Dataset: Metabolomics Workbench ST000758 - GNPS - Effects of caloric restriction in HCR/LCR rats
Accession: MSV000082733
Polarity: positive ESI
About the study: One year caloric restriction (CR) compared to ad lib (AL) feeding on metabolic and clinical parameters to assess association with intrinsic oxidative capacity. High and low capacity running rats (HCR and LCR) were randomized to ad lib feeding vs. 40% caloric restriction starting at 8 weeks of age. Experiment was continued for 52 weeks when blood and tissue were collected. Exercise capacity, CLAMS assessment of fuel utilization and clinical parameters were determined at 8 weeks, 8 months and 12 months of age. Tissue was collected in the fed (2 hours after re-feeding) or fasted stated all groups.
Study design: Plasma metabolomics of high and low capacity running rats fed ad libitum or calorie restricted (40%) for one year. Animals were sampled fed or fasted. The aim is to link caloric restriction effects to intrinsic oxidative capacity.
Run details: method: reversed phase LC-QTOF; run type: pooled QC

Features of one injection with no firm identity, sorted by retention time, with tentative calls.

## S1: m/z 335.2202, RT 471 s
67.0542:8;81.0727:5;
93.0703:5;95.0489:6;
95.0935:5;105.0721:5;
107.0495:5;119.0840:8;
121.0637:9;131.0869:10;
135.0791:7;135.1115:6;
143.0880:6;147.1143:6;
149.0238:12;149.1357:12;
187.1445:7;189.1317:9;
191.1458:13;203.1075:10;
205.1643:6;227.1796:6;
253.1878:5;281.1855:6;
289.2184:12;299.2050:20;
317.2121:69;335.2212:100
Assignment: Ion C20H31O4+, likely [M+H]+ of C20H30O4; structure open.
Fragment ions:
- 335.2212 precursor
- 317.2121 C20H29O3+ (loss of H2O)
- 289.2184 C19H29O2+ (loss of CH2O2)
- 227.1796 C17H23+
- 203.1075 C13H15O2+
- 149.0238 C8H5O3+
- 107.0495 C7H7O+
- 95.0489 C6H7O+
- 93.0703 C7H9+
- 67.0542 C5H7+

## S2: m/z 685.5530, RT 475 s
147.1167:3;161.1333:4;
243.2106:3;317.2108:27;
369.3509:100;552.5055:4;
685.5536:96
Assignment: Ion formula probably C47H73O3+.
Fragment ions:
- 685.5536 precursor
- 369.3509 C27H45+
- 317.2108 C20H29O3+
- 161.1333 C12H17+
Candidates, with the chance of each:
- CCCCCC(O)C=CC1C(=O)C=CC1CC=CCCCC(=O)OC1CCC2(C)C(=CCC3C2CCC2(C)C(C(C)CCCC(C)C)CCC32)C1 as [M+H-H2O]+, p=12%
- CCCCCC=CC=C1C(=O)C=CC1CC=CCCCC(=O)OC1CCC2(C)C(=CCC3C2CCC2(C)C(C(C)CCCC(C)C)CCC32)C1 as [M+H]+ (in silico), p=5%
- CCCCCC(O)C=CC1C(O)CC(=O)C1CC=CCCCC(=O)OC1CCC2(C)C(=CCC3C2CCC2(C)C(C(C)CCCC(C)C)CCC32)C1 as [M+H-2H2O]+, p=5%
- none of these, p=78%

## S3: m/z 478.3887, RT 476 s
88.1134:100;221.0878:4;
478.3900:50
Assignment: Ion formula probably C29H52NO4+. A better scan would help confirm this.

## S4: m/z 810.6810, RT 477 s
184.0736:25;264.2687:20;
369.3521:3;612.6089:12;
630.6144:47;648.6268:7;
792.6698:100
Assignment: A weak lead: HexCer 42:2;O2, C48H91NO8, [M+H]+.
Fragment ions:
- 792.6698 C48H90NO7+ (loss of H2O)
- 648.6268 C42H82NO3+
- 630.6144 C46H78+•
- 612.6089 C42H78NO+
- 264.2687 C18H34N+
- 184.0736 C9H12O4+•

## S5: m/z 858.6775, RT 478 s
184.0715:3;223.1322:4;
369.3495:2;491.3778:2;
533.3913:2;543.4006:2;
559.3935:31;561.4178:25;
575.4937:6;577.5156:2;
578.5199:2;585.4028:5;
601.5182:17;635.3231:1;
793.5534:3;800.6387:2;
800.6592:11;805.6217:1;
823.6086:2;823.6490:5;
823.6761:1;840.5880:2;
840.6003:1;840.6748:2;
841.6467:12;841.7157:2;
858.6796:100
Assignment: Ion formula probably C52H92NO8+.
Fragment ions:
- 858.6796 precursor
- 840.6748 C52H90NO7+ (loss of H2O)
- 823.6490 C52H87O7+ (loss of H2O + NH3)
- 800.6387 C49H86NO7+ (loss of C3H6O)
- 601.5182 C39H69O4+
- 585.4028 C35H55NO6+•
- 575.4937 C36H65NO4+•
- 561.4178 C34H57O6+
- 223.1322 C13H19O3+

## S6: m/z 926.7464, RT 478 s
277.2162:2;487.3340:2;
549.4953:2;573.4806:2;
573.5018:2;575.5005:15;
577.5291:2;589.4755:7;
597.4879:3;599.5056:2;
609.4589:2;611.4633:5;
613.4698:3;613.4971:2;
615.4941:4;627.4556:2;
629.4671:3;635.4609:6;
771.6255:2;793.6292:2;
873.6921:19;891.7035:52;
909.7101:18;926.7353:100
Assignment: Ion formula probably C57H100NO8+.
Fragment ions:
- 926.7353 precursor
- 891.7035 C57H95O7+ (loss of H2O + NH3)
- 873.6921 C57H93O6+ (loss of 2 H2O + NH3)
- 613.4698 C35H65O8+
- 597.4879 C39H65O4+
- 575.5005 C37H67O4+
- 277.2162 C18H29O2+

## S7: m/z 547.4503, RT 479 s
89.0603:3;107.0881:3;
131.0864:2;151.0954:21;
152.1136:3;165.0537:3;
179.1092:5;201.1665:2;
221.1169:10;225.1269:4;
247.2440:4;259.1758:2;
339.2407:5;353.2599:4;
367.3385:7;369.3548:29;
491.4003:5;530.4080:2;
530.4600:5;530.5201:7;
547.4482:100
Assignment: By mass alone: 131.0864 C10H11+, 89.0603 C4H9O2+. Formula: undetermined. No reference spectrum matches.

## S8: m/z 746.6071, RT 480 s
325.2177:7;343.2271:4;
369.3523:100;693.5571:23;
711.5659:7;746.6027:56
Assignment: Candidate ion formulas, none certain: C42H85NO7P+ 0.88. If right, neutral C42H84NO7P, [M+H]+. Under C42H85NO7P+: fragments: 711.5659 C42H80O6P+, 693.5571 C42H78O5P+, 369.3523 C27H45+, 325.2177 C22H29O2+. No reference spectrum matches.

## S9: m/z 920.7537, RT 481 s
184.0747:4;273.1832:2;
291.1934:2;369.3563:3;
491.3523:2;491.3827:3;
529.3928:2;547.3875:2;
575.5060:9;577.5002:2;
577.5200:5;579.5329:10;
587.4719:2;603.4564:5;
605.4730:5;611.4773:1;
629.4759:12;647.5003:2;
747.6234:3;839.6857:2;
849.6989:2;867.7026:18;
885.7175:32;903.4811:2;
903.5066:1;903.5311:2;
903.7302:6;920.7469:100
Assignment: Neutral losses: NH3 to 903.7302, H2O + NH3 to 885.7175. Formula: undetermined. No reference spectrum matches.

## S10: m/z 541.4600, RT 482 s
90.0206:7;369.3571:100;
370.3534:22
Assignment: Ion formula probably C36H61O3+. A better scan would help confirm this. Some main peaks are unassigned, so the spectrum may be mixed.

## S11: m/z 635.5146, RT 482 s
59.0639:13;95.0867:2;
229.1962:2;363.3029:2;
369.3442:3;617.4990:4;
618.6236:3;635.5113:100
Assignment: Ion formula probably C41H67N2O3+. Another ion of the same compound would help confirm this.

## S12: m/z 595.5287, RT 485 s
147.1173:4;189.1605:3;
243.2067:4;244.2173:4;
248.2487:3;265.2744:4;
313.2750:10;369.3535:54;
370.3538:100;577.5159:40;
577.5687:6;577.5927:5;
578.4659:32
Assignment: Ion formula probably C37H71O5+. Some main peaks are unassigned, so the spectrum may be mixed.

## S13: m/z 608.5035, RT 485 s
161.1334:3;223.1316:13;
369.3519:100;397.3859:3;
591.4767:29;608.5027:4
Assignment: [M+NH4]+ of C40H62O3; a weak lead is Cc1ccc(OCCCCCC(=O)OC2CCC3(C)C(=CCC4C3CCC3(C)C(C(C)CCCC(C)C)CCC43)C2)cc1 or something close to it.
Fragment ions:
- 608.5027 precursor
- 591.4767 C40H63O3+ (loss of NH3)
- 369.3519 C27H45+
Candidates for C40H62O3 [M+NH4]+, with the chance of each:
- CCCCCCOc1ccc(C(=O)OC2CCC3(C)C(=CCC4C3CCC3(C)C(C(C)CCCC(C)C)CCC43)C2)cc1, p=30%
- Cc1ccc(OCCCCCC(=O)OC2CCC3(C)C(=CCC4C3CCC3(C)C(C(C)CCCC(C)C)CCC43)C2)cc1, p=20%
- CCCCCCCCC1CCC2C3CC=C4CC(OC(=O)Oc5ccc(CCCCCC)cc5)CCC4(C)C3CCC12C, p=7%
- CCCCCCOc1ccccc1C(=O)OC1CCC2(C)C(=CCC3C2CCC2(C)C(C(C)CCCC(C)C)CCC32)C1, p=4%
- none of these, p=39%

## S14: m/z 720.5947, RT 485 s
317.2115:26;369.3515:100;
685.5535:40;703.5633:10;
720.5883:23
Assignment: [M+NH4]+ of C47H74O4; best candidate, uncertain: CCCCCC(O)C=CC1C(=O)C=CC1CC=CCCCC(=O)OC1CCC2(C)C(=CCC3C2CCC2(C)C(C(C)CCCC(C)C)CCC32)C1.
Fragment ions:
- 720.5883 precursor
- 703.5633 C47H75O4+ (loss of NH3)
- 685.5535 C47H73O3+ (loss of H2O + NH3)
- 369.3515 C27H45+
- 317.2115 C20H29O3+
Candidates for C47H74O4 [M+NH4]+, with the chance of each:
- CCCCCC(O)C=CC1C(=O)C=CC1CC=CCCCC(=O)OC1CCC2(C)C(=CCC3C2CCC2(C)C(C(C)CCCC(C)C)CCC32)C1, p=60%
- none of these, p=40%

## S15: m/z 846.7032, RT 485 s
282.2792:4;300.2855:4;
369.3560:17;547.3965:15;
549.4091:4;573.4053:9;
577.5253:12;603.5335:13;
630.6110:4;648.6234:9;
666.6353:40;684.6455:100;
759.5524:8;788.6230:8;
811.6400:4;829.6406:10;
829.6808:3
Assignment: Composition C48H96NO10+; not identified further. A better scan would help confirm this.
Fragment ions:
- 788.6230 C44H86NO10+ (loss of C4H10)
- 684.6455 C46H84O3+•
- 666.6353 C46H82O2+•

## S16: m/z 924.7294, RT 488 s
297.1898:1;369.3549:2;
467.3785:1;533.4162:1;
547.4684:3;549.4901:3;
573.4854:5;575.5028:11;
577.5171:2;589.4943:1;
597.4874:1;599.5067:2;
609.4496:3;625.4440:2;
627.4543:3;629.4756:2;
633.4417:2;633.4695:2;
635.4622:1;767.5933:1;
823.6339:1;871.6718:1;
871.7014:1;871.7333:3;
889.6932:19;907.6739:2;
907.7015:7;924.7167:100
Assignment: Ion formula probably C57H98NO8+.
Fragment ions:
- 907.7015 C57H95O8+ (loss of NH3)
- 889.6932 C57H93O7+ (loss of H2O + NH3)
- 871.7014 C54H95O8+ (loss of C3H3N)
- 633.4695 C38H65O7+
- 629.4756 C39H65O6+
- 627.4543 C38H61NO6+•
- 625.4440 C39H61O6+
- 609.4496 C39H61O5+
- 597.4874 C39H65O4+
- 577.5171 C37H69O4+
- 575.5028 C37H67O4+
- 573.4854 C37H65O4+
- 549.4901 C35H65O4+
- 297.1898 C13H29O7+

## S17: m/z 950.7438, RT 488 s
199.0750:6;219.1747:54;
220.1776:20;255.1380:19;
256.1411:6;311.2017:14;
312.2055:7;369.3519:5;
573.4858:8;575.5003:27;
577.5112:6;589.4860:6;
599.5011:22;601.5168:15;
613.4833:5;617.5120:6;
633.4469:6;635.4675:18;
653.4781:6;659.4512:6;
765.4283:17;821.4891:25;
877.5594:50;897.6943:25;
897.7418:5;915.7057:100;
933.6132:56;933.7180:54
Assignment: Neutral losses: NH3 to 933.7180, H2O + NH3 to 915.7057. Formula: undetermined. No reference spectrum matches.

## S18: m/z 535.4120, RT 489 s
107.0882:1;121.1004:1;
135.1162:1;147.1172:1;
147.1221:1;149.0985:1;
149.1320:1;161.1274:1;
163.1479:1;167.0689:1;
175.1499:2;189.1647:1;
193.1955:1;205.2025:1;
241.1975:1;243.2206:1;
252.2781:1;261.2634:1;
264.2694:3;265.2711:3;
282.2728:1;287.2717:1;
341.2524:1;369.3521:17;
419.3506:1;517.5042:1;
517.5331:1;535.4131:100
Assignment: Ion formula probably C36H55O3+.
Fragment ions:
- 535.4131 precursor
- 369.3521 C27H45+
- 193.1955 C14H25+
- 163.1479 C12H19+
- 147.1172 C11H15+
- 135.1162 C10H15+
Candidates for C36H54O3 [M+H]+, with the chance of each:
- CCOc1ccc(C(=O)OC2CCC3(C)C(=CCC4C3CCC3(C)C(C(C)CCCC(C)C)CCC43)C2)cc1, p=23%
- CC(C)CCCC(C)C1CCC2C3CC=C4CC(OC(=O)C(C)Oc5ccccc5)CCC4(C)C3CCC12C, p=10%
- CCCCCCCCC1CCC2C3CC=C4CC(OC(=O)C(C)Oc5ccccc5)CCC4(C)C3CCC12C, p=10%
- CCc1cccc(OC(=O)OC2CCC3(C)C(=CCC4C3CCC3(C)C(C(C)CCCC(C)C)CCC43)C2)c1, p=8%
- CCCCCCCCC1CCC2C3CC=C4CC(OC(=O)Oc5cccc(CC)c5)CCC4(C)C3CCC12C, p=5%
- none of these, p=44%

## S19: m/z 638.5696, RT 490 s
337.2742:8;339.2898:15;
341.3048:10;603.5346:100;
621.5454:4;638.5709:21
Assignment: Ion C39H76NO5+, likely [M+NH4]+ of C39H72O5; structure open.
Fragment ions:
- 638.5709 precursor
- 603.5346 C39H71O4+ (loss of H2O + NH3)
- 341.3048 C21H41O3+
- 339.2898 C21H39O3+
- 337.2742 C21H37O3+
